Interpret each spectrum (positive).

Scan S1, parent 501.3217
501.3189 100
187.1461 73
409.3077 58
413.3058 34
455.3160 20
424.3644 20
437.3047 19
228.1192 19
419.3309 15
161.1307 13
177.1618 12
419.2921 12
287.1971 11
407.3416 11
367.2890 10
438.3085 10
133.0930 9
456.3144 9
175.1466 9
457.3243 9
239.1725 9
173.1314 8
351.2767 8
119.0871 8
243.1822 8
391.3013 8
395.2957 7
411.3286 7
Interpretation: Ion formula probably C30H45O6+. RT 353 s.
Peak assignments: m/z 119.0871 C9H11+; m/z 161.1307 C12H17+; m/z 173.1314 C13H17+; m/z 175.1466 C13H19+; m/z 177.1618 C13H21+; m/z 187.1461 C14H19+; m/z 287.1971 C19H27O2+; m/z 351.2767 C18H39O6+; m/z 395.2957 C27H39O2+; m/z 409.3077 C28H41O2+ (loss of C2H4O4); m/z 411.3286 C28H43O2+ (loss of C2H2O4); m/z 413.3058 C27H41O3+ (loss of C3H4O3); m/z 419.2921 C29H39O2+ (loss of CH6O4); m/z 437.3047 C29H41O3+ (loss of CH2O2 + H2O); m/z 455.3160 C29H43O4+ (loss of CH2O2); m/z 501.3189 C30H45O6+ (precursor)

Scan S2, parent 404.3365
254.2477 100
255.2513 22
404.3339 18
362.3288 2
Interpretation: Likely formula C22H45NO5 ([M+H]+, ion C22H46NO5+). RT 365 s.
Peak assignments: m/z 254.2477 C16H32NO+; m/z 404.3339 C22H46NO5+ (precursor)
Chance of each structure for C22H45NO5 [M+H]+: CCCCCCCCCCCCCC(=O)NCCOCCOCCOCCO (in silico) (21%); something else (79%)

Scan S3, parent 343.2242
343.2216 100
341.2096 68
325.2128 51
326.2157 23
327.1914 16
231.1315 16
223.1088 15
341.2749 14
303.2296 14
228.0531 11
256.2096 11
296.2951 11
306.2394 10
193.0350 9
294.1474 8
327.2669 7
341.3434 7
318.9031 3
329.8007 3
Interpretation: Ion formula probably C20H32NaO3+. A better scan would help confirm this. RT 368 s.

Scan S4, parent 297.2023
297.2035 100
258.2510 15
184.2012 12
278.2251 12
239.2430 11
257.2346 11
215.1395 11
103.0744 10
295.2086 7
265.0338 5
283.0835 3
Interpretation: Ion formula C15H30NaO4+; adduct and structure open. This ion alone may not settle the call. RT 353 s.

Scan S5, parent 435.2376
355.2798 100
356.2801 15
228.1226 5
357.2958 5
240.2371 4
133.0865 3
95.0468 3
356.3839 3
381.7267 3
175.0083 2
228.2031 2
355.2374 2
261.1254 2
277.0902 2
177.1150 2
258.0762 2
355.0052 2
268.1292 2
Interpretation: [M+Na]+ of C19H40O7S; a weak lead is 2-[2-(2-tridecoxyethoxy)ethoxy]ethyl hydrogen sulfate, CCCCCCCCCCCCCOCCOCCOCCOS(=O)(=O)O or something close to it. A better scan would help confirm this. RT 369 s.
Peak assignments: m/z 355.2798 C19H40NaO4+ (loss of SO3)
Chance of each structure for C19H40O7S [M+Na]+: 2-[2-(2-tridecoxyethoxy)ethoxy]ethyl hydrogen sulfate, CCCCCCCCCCCCCOCCOCCOCCOS(=O)(=O)O (70%); something else (30%)

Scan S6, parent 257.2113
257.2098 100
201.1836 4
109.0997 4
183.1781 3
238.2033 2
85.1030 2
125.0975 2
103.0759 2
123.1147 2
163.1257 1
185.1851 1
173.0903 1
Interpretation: Ion formula probably C15H29O3+. This ion alone may not settle the call. RT 350 s.

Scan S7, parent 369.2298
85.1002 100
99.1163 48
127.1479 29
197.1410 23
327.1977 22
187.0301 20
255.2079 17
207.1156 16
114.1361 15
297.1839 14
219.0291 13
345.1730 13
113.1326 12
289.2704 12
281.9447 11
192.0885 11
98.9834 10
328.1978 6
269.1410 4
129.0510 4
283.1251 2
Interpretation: Likely formula C17H36O6S ([M+H]+, ion C17H37O6S+). Likely class: Organic sulfuric acids and derivatives. A better scan would help confirm this. RT 353 s.
Peak assignments: m/z 85.1002 C6H13+; m/z 99.1163 C7H15+; m/z 113.1326 C8H17+; m/z 127.1479 C9H19+; m/z 269.1410 C11H25O5S+; m/z 289.2704 C17H37O3+ (loss of SO3)
Chance of each structure for C17H36O6S [M+H]+: 2-(2-tridecoxyethoxy)ethyl hydrogen sulfate, CCCCCCCCCCCCCOCCOCCOS(=O)(=O)O (22%); 2-(2-tridecan-2-yloxyethoxy)ethyl hydrogen sulfate, CCCCCCCCCCCC(C)OCCOCCOS(=O)(=O)O (5%); something else (73%)

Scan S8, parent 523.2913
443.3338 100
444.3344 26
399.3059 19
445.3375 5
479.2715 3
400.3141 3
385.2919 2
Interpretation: [M+Na]+ of C23H48O9S; a weak lead is CCCCCCCCCCCCCOCCOCCOCCOCCOCCOS(=O)(=O)O or something close to it. Likely class: Organic sulfuric acids and derivatives. RT 371 s.
Peak assignments: m/z 399.3059 C21H44NaO5+; m/z 443.3338 C23H48NaO6+ (loss of SO3)
Chance of each structure for C23H48O9S [M+Na]+: CCCCCCCCCCCCCOCCOCCOCCOCCOCCOS(=O)(=O)O (63%); something else (37%)

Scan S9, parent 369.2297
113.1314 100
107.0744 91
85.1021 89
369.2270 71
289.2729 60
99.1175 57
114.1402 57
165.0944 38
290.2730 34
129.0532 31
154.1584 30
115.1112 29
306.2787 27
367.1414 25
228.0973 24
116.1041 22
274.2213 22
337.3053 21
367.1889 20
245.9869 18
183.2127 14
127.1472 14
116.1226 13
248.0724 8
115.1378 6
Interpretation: Likely formula C17H36O6S ([M+H]+, ion C17H37O6S+). Likely class: Organic sulfuric acids and derivatives. A better scan would help confirm this. RT 356 s.
Peak assignments: m/z 85.1021 C6H13+; m/z 99.1175 C7H15+; m/z 113.1314 C8H17+; m/z 115.1112 C7H15O+; m/z 127.1472 C9H19+; m/z 129.0532 C6H9O3+; m/z 165.0944 C7H17O2S+; m/z 289.2729 C17H37O3+ (loss of SO3); m/z 369.2270 C17H37O6S+ (precursor)
Chance of each structure for C17H36O6S [M+H]+: 2-(2-tridecoxyethoxy)ethyl hydrogen sulfate, CCCCCCCCCCCCCOCCOCCOS(=O)(=O)O (22%); 2-(2-tridecan-2-yloxyethoxy)ethyl hydrogen sulfate, CCCCCCCCCCCC(C)OCCOCCOS(=O)(=O)O (5%); something else (73%)

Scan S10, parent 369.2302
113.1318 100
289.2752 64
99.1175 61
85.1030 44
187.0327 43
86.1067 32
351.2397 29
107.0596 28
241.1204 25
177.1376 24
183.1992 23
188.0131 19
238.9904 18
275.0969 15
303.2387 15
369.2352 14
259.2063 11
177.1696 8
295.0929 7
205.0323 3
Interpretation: Ion formula C17H37O6S+; adduct and structure open. A better scan would help confirm this. RT 354 s.

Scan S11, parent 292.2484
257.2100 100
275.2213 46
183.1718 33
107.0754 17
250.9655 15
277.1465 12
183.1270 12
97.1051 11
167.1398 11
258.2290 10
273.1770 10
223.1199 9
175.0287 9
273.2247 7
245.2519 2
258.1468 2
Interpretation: Precursor loses NH3 to 275.2213, H2O + NH3 to 257.2100. No confident formula. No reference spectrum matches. RT 352 s.

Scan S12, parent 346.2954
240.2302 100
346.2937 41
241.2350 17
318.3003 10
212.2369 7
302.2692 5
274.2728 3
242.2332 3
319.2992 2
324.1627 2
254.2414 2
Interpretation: Likely formula C19H39NO4 ([M+H]+, ion C19H40NO4+). RT 362 s.
Peak assignments: m/z 212.2369 C14H30N+; m/z 240.2302 C15H30NO+; m/z 302.2692 C17H36NO3+ (loss of C2H4O); m/z 318.3003 C18H40NO3+ (loss of CO); m/z 346.2937 C19H40NO4+ (precursor)
Chance of each structure for C19H39NO4 [M+H]+: CCCCCCCCCCCCN(C=O)CCOCCOCCO (in silico) (15%); something else (85%)

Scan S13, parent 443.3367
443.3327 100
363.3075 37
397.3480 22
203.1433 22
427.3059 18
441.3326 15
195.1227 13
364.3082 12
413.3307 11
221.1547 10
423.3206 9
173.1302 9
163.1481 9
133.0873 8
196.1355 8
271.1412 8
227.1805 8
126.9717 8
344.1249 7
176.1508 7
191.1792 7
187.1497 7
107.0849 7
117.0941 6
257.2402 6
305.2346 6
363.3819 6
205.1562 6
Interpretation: Precursor loses SO3 to 363.3819. No confident formula. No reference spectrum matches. RT 371 s.

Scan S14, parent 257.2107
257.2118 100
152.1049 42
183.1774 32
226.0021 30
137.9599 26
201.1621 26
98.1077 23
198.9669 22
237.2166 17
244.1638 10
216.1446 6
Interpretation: Ion formula probably C15H29O3+. This ion alone may not settle the call. Much of the strong signal is not assigned to this ion. RT 353 s.

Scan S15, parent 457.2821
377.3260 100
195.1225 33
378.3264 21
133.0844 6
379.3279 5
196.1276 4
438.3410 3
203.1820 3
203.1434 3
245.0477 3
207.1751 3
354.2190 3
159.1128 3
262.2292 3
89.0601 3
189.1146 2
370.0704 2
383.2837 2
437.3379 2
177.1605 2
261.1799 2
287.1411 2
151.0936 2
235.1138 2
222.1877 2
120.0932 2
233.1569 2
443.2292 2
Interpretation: [M+H]+ of C21H44O8S; a weak lead is CCCCCCCCCCCCCOCCOCCOCCOCCOS(=O)(=O)O or something close to it. Likely class: Organic sulfuric acids and derivatives. RT 367 s.
Peak assignments: m/z 133.0844 C6H13O3+; m/z 195.1225 C8H19O5+; m/z 377.3260 C21H45O5+ (loss of SO3)
Chance of each structure for C21H44O8S [M+H]+: CCCCCCCCCCCCCOCCOCCOCCOCCOS(=O)(=O)O (61%); something else (39%)

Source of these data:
Sample origin: Homo sapiens
Mass spectrometer: maXis
Preparation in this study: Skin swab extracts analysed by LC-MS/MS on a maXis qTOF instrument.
Material: skin swab extract
Title: skin swabs
